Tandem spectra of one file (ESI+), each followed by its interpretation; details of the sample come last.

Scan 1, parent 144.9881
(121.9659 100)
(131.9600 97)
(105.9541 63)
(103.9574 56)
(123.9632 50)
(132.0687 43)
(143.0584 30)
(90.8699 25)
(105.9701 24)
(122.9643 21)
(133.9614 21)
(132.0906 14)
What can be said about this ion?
Reads as inorganic or metal-containing ion. Confidence 0.80. Elutes at 11.1 min.

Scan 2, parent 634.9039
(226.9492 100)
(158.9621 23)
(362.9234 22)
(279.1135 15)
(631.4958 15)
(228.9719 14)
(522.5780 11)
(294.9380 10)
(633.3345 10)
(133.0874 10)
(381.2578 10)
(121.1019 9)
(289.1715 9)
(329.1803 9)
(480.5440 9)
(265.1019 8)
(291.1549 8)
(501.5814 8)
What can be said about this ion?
Reads as inorganic or metal-containing ion. A better scan would help confirm this. Confidence 0.78. Elutes at 12.2 min.

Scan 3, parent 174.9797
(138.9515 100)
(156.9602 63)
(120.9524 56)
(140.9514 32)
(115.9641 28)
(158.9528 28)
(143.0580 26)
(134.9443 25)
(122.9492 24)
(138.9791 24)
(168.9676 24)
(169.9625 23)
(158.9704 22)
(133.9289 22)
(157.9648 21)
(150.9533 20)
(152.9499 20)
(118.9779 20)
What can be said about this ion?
Reads as inorganic or metal-containing ion. A better scan would help confirm this. Confidence 0.53. Elutes at 2.0 min.

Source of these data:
The study covers: Acropora, Porites
Mass spectrometer: maXis
Setting: Starbuck island
Transect sample: E
Extract: 70% methanol
Material: coral or algae tissue disc
Method: maXis qTOF positive mode
Study: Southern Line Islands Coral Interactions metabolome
